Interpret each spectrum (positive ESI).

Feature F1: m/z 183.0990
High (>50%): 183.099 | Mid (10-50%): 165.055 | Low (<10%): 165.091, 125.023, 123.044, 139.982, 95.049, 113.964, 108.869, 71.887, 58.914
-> Low-mass fragments fit 123.044 C7H7O2+. RT = 67 s

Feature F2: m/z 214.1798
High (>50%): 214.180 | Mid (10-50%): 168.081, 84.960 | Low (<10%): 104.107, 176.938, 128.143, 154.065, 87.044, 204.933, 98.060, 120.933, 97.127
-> Low-mass fragments fit 128.143 C8H18N+, 104.107 C5H14NO+, 98.060 C5H8NO+, 87.044 C4H7O2+. RT = 136 s

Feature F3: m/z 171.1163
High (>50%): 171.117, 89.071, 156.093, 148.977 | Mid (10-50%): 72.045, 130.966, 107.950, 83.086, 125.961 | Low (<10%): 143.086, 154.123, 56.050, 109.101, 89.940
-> Composition C13H15+; not identified further. Another ion of the same compound would help confirm this. RT = 146 s

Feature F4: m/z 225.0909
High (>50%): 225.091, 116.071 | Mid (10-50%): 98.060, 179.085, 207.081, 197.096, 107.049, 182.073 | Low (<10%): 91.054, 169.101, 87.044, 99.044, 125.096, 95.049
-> Best ion formula, uncertain: C15H13O2+. Confidence 0.53. RT = 169 s.
Peak assignments: 225.091 C15H13O2+ (precursor); 207.081 C15H11O+ (H2O lost); 197.096 C14H13O+ (CO lost); 182.073 C13H10O+•; 179.085 C14H11+ (CH2O2 lost); 169.101 C13H13+ (C2O2 lost); 107.049 C7H7O+ (C8H6O lost); 99.044 C5H7O2+ (C10H6 lost); 95.049 C6H7O+ (C9H6O lost); 91.054 C7H7+ (C8H6O2 lost); 87.044 C4H7O2+ (C11H6 lost)

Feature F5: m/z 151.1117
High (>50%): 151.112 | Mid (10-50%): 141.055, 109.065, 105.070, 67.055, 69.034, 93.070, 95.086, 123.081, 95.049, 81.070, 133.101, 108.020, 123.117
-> Composition C10H15O+; not identified further. Confidence 1.00. RT = 171 s.
Peak assignments: 151.112 C10H15O+ (precursor); 133.101 C10H13+ (H2O lost); 123.117 C9H15+ (CO lost); 123.081 C8H11O+ (C2H4 lost); 109.065 C7H9O+ (C3H6 lost); 105.070 C8H9+ (C2H6O lost); 95.086 C7H11+ (C3H4O lost); 95.049 C6H7O+ (C4H8 lost); 93.070 C7H9+ (C3H6O lost); 81.070 C6H9+ (C4H6O lost); 69.034 C4H5O+ (C6H10 lost); 67.055 C5H7+ (C5H8O lost)

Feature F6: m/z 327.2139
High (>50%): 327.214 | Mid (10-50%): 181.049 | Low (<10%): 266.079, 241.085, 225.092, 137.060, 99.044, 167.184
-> Low-mass fragments fit 99.044 C5H7O2+. RT = 172 s

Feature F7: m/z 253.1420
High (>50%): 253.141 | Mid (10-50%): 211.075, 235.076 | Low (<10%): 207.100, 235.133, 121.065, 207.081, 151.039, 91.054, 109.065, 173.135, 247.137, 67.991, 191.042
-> Precursor loses C2H6O to 207.100. Low-mass fragments fit 121.065 C8H9O+, 109.065 C7H9O+, 91.054 C7H7+. RT = 181 s

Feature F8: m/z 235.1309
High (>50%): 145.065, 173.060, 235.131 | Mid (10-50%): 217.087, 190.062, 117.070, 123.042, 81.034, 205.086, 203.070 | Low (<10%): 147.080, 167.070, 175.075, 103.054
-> Low-mass fragments fit 81.034 C5H5O+. RT = 191 s

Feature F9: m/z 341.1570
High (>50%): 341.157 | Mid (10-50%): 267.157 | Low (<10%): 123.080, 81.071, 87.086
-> Best ion formula, uncertain: C15H26NaO7+. Confidence 0.50. RT = 193 s.
Peak assignments: 341.157 C15H26NaO7+ (precursor); 267.157 C13H24NaO4+ (C2H2O3 lost); 123.080 C8H11O+

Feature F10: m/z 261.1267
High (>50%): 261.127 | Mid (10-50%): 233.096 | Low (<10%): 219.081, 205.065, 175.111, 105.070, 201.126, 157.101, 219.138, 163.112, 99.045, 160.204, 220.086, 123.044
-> Best ion formula, uncertain: C19H17O+. A better scan would help confirm this. Confidence 0.80. RT = 203 s.
Peak assignments: 261.127 C19H17O+ (precursor); 233.096 C17H13O+ (C2H4 lost); 219.081 C16H11O+ (C3H6 lost); 205.065 C15H9O+ (C4H8 lost); 157.101 C12H13+ (C7H4O lost); 105.070 C8H9+ (C11H8O lost)

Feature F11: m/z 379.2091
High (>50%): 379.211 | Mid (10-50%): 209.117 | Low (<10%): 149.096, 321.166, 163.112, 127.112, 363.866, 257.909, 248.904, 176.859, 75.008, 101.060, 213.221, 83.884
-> Low-mass fragments fit 149.096 C10H13O+, 127.112 C8H15O+. RT = 207 s

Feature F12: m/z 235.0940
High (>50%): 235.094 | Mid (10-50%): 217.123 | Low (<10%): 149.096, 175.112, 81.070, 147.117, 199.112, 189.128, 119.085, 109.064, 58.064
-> Best ion formula, uncertain: C11H16NaO4+. Another ion of the same compound would help confirm this. RT = 213 s

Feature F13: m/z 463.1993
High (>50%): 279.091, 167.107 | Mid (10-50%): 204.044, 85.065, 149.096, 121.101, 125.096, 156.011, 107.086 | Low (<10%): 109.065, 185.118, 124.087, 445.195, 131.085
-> Likely formula C22H30N4O5S ([M+H]+, ion C22H31N4O5S+). Confidence 0.72. RT = 216 s.
Peak assignments: 279.091 C12H15N4O2S+ (C10H16O3 lost); 185.118 C10H17O3+; 167.107 C10H15O2+; 156.011 C6H6NO2S+; 149.096 C10H13O+; 131.085 C10H11+; 125.096 C8H13O+; 124.087 C6H10N3+; 121.101 C9H13+; 109.065 C7H9O+; 107.086 C8H11+; 85.065 C5H9O+

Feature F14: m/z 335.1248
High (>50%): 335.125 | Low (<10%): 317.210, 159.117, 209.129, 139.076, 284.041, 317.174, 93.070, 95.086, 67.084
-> Best ion formula, uncertain: C16H24KO5+. Another ion of the same compound would help confirm this. RT = 236 s

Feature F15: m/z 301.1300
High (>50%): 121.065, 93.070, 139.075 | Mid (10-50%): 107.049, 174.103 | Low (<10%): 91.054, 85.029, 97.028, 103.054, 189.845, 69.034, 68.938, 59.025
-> Low-mass fragments fit 174.103 C10H12N3+, 139.075 C8H11O2+, 121.065 C8H9O+, 107.049 C7H7O+, 103.054 C8H7+, 97.028 C5H5O2+, 93.070 C7H9+, 91.054 C7H7+, 85.029 C4H5O2+, 69.034 C4H5O+. Formula candidates: C15H17N4O3+ (88% of fragment height). RT = 237 s

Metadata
Source: Homo sapiens
MS platform: Q Exactive
Treatment: sleep restriction/sleep loss
Material: stool
Method: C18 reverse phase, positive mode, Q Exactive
Extract: ethanol-water (9:1)
Time: visit 1
Data set: ONR Primary - Stool
